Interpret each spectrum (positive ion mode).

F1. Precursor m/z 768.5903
768.5892	76	precursor
185.0750	2
184.0726	100	C5H15NO4P+
86.0964	2
Assignment: Tentative composition C44H83NO7P+.

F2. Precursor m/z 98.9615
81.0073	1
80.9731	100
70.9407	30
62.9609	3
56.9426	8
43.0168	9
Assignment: Likely inorganic or metal-containing ion.

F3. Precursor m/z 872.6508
872.6489	100	precursor
831.4052	1
827.0886	1
814.5752	2
813.7792	1
813.5775	11	C47H83NaO7P+
804.5546	4
776.5895	1	C44H84NNaO6P+
689.5795	4
520.4346	1
455.3089	1
442.8550	1
309.2765	1	C18H38NaO2+
226.9506	1
191.0668	1	C9H12NaO3+
86.0947	2
81.0701	1	C6H9+
71.0859	2	C5H11+
64.9200	1
Assignment: Probably PC O-42:5, C50H92NO7P, as [M+Na]+.

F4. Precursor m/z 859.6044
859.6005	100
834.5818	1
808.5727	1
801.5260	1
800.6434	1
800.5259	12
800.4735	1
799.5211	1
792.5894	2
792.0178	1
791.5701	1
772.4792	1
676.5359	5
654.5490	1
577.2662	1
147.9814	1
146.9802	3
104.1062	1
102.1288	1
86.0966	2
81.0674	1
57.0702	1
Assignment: Fragments with one fitting formula: 104.1062 C5H14NO+, 86.0966 C5H12N+, 57.0702 C4H9+. No formula scored well. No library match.

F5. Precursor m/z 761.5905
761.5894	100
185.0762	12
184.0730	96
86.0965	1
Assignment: Probably PC 34:1, C42H82NO8P, as [M+H]+. The selected precursor is its M+1 isotope peak.

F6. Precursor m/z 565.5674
565.5651	100	precursor
547.5561	5	C36H71N2O+
328.3380	5
327.3358	65	C20H43N2O+
311.3103	3
310.3105	48	C20H40NO+
309.3252	38	C20H41N2+
300.3109	2
299.3043	67	C18H39N2O+
299.2599	1
283.2819	3
282.2778	48	C18H36NO+
281.2937	47	C18H37N2+
61.0761	2
57.0711	1
44.0498	10	C2H6N+
Assignment: Likely N-[2-(hexadecanoylamino)ethyl]octadecanamide, CCCCCCCCCCCCCCCCCC(=O)NCCNC(=O)CCCCCCCCCCCCCCC or a close isomer (C36H72N2O2, [M+H]+).
Candidates for C36H72N2O2 [M+H]+, with the chance of each: 72% N-[2-(hexadecanoylamino)ethyl]octadecanamide, CCCCCCCCCCCCCCCCCC(=O)NCCNC(=O)CCCCCCCCCCCCCCC; 28% other

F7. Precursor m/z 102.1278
102.1275	66	precursor
74.0957	68	C4H12N+
73.9352	8
73.0871	1
72.9369	3
72.0807	17	C4H10N+
70.0629	2
69.9818	3
60.0438	2
58.9305	4
58.0652	100	C3H8N+
57.9353	3
57.0701	14	C4H9+
56.0500	5
51.0239	4
46.0650	44	C2H8N+
46.0292	3
45.0338	5
44.0498	7	C2H6N+
41.0380	6	C3H5+
Assignment: [M+H]+ of C6H15N, probably Triethylamine, CCN(CC)CC.
Candidates for C6H15N [M+H]+, with the chance of each: 80% Triethylamine, CCN(CC)CC; 20% other

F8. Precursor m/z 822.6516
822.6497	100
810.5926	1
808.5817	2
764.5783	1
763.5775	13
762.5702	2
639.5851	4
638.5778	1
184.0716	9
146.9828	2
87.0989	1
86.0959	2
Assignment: Tentative composition C46H91N2NaO6P+. The selected precursor is its M+1 isotope peak.

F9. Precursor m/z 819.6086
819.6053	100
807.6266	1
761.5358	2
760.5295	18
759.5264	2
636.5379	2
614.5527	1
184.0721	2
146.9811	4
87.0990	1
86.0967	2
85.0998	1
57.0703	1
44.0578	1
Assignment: Fragments with one fitting formula: 86.0967 C5H12N+, 57.0703 C4H9+. No formula scored well. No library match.

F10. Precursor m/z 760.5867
760.5864	86	precursor
185.0762	2
184.0732	100	C5H15NO4P+
86.0963	1
Assignment: Likely formula C42H82NO8P ([M+H]+, ion C42H83NO8P+).

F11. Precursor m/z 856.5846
856.5837	100	precursor
798.5121	2
797.5079	12	C45H75NaO8P+
674.5209	1
673.5157	6
651.5323	1
146.9811	2	C2H5NaO4P+
86.0963	2	C5H12N+
Assignment: Likely formula C48H84NO8P ([M+Na]+, ion C48H84NNaO8P+).

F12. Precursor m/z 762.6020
762.5989	73	precursor
185.0761	2
184.0727	100	C5H15NO4P+
100.1122	2
Assignment: Likely formula C42H84NO8P ([M+H]+, ion C42H85NO8P+). Class: Glycerophospholipids.

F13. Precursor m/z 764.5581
764.5548	100	precursor
706.4849	3
705.4808	19	C39H71NaO7P+
581.4907	2
559.5078	1	C37H67O3+
279.2682	1	C19H35O+
146.9804	5
102.1274	1
86.0969	5	C5H12N+
69.0345	1
Assignment: Tentative composition C42H80NNaO7P+. Class: Glycerophospholipids.

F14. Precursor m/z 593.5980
593.5978	100	precursor
575.5842	4	C38H75N2O+
356.3718	1
355.3673	3
328.3359	7
327.3361	82	C20H43N2O+
311.9987	1
311.3149	3
310.3112	54	C20H40NO+
309.3249	55	C20H41N2+
300.3028	1
299.3032	1
281.2936	1
158.9600	1
44.0497	9	C2H6N+
Assignment: Likely CCCCCCCCCCCCCCCCCC(=O)NCCNC(=O)CCCCCCCCCCCCCCCCC or a close isomer (C38H76N2O2, [M+H]+). Class: Fatty Acyls.
Candidates for C38H76N2O2 [M+H]+, with the chance of each: 73% CCCCCCCCCCCCCCCCCC(=O)NCCNC(=O)CCCCCCCCCCCCCCCCC; 27% other

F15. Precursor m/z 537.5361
537.5331	57	precursor
519.5145	3
504.0979	4
469.2410	1
415.0350	2
365.1674	2
342.0126	1
310.3105	2
309.3239	2
300.3099	2
299.3051	100	C18H39N2O+
282.2783	89	C18H36NO+
282.2403	1
282.0490	3
281.2943	49	C18H37N2+
281.0534	2
271.2745	2
254.2440	2
221.0803	2
163.0697	1
81.0696	2
44.0503	8	C2H6N+
Assignment: [M+H]+ of C34H68N2O2; a weak lead is N-[2-(hexadecanoylamino)ethyl]hexadecanamide, CCCCCCCCCCCCCCCC(=O)NCCNC(=O)CCCCCCCCCCCCCCC or something close to it. Class: Fatty Acyls.
Candidates for C34H68N2O2 [M+H]+, with the chance of each: 65% N-[2-(hexadecanoylamino)ethyl]hexadecanamide, CCCCCCCCCCCCCCCC(=O)NCCNC(=O)CCCCCCCCCCCCCCC; 35% other

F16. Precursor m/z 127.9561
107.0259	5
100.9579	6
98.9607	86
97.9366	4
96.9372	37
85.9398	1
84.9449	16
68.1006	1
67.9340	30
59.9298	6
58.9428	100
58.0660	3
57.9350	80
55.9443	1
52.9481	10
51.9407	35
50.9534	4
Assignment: Likely inorganic or metal-containing ion.

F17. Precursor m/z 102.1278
102.1274	78	precursor
74.0965	59	C4H12N+
74.0598	2
73.9352	2
72.0809	11	C4H10N+
59.0724	1
58.0655	100	C3H8N+
55.9333	2
51.9403	1
46.0650	29	C2H8N+
46.0298	4
44.0496	17	C2H6N+
42.0337	6
41.0389	6	C3H5+
Assignment: [M+H]+ of C6H15N, probably Triethylamine, CCN(CC)CC. Class: Organonitrogen compounds.
Candidates for C6H15N [M+H]+, with the chance of each: 80% Triethylamine, CCN(CC)CC; 20% other

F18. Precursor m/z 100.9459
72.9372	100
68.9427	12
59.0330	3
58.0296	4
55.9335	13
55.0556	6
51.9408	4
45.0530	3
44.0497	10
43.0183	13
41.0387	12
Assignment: Likely inorganic or metal-containing ion.

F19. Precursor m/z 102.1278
102.1275	66	precursor
87.0674	3
74.0966	65	C4H12N+
73.9287	3
72.0814	19	C4H10N+
67.9344	3
59.0719	2
58.0654	100	C3H8N+
57.0691	7	C4H9+
57.0576	3
46.0656	43	C2H8N+
46.0292	8
44.0494	7	C2H6N+
41.0385	7	C3H5+
Assignment: [M+H]+ of C6H15N, probably Triethylamine, CCN(CC)CC.
Candidates for C6H15N [M+H]+, with the chance of each: 80% Triethylamine, CCN(CC)CC; 20% other

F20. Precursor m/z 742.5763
742.5739	69	precursor
185.0755	2
184.0728	100	C5H15NO4P+
86.0967	2
Assignment: Likely formula C42H80NO7P ([M+H]+, ion C42H81NO7P+).

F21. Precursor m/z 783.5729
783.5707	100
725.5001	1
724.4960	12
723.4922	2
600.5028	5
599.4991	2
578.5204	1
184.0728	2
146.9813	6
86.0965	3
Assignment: Precursor loses C3H9N to 724.4960. Fragments with one fitting formula: 86.0965 C5H12N+. No formula scored well. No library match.

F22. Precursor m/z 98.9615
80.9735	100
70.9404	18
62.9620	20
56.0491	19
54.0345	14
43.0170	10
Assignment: Likely inorganic or metal-containing ion.

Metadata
Source: Homo sapiens
MS platform: 6545 Q-TOF LC/MS
Project: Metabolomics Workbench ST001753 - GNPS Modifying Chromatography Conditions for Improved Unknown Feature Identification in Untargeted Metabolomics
